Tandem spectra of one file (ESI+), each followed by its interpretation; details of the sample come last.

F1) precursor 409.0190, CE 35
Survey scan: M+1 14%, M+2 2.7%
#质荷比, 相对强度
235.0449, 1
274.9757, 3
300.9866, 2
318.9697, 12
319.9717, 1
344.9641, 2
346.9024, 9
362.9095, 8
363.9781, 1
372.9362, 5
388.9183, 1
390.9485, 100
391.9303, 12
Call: Likely inorganic or metal-containing ion. A better scan would help confirm this. (p = 0.78). RT = 9.9 min

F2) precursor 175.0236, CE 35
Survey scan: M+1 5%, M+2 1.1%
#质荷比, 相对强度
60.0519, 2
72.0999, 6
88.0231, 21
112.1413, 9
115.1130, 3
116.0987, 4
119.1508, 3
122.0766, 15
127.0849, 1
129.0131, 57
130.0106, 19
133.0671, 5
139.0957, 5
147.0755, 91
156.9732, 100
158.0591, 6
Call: Likely inorganic or metal-containing ion. A better scan would help confirm this. (p = 0.78). RT = 9.7 min

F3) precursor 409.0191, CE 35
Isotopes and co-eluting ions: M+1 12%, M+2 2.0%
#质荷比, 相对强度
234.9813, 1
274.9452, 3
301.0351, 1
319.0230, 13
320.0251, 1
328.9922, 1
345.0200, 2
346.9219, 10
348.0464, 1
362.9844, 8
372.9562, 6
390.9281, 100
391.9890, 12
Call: Likely inorganic or metal-containing ion. A better scan would help confirm this. (p = 0.78). RT = 9.8 min

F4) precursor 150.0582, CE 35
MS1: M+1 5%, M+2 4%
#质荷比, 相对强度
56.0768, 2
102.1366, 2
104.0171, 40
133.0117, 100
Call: Best ion formula, uncertain: C5H12NO2S+. A better scan would help confirm this. Some main peaks are unassigned, so the spectrum may be mixed. RT = 9.7 min

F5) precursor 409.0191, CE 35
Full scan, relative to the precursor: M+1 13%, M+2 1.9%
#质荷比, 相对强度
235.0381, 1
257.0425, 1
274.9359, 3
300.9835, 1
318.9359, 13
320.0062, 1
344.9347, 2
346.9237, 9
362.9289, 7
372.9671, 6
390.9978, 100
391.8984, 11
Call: Likely inorganic or metal-containing ion. A better scan would help confirm this. (p = 0.78). RT = 9.8 min

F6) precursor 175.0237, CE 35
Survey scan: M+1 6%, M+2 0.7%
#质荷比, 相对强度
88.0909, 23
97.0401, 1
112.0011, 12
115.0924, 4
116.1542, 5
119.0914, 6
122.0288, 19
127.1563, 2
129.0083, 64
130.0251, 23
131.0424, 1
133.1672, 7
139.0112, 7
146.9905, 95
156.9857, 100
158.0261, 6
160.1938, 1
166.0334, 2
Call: Likely inorganic or metal-containing ion. A better scan would help confirm this. (p = 0.78). RT = 9.8 min

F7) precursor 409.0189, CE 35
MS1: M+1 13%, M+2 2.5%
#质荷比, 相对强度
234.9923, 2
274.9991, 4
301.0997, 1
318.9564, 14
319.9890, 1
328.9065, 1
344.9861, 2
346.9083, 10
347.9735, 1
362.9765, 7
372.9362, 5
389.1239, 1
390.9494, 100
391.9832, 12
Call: Likely inorganic or metal-containing ion. A better scan would help confirm this. (p = 0.78). RT = 9.8 min

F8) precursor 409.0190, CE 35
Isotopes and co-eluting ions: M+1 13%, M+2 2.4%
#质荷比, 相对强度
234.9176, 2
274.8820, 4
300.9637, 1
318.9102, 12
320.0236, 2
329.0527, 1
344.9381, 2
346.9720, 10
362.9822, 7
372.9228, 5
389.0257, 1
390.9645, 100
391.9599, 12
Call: Likely inorganic or metal-containing ion. A better scan would help confirm this. (p = 0.78). RT = 9.8 min

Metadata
Listed for the study as a whole: Jatropha curcas, blank sample
Mass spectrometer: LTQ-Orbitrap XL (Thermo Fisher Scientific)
Run details: dev stage: stage 1 (female flower-buds); isolate: KDRI2022_SE15_JC0001; organism: Jatropha curcas; tissue: fruit
Title: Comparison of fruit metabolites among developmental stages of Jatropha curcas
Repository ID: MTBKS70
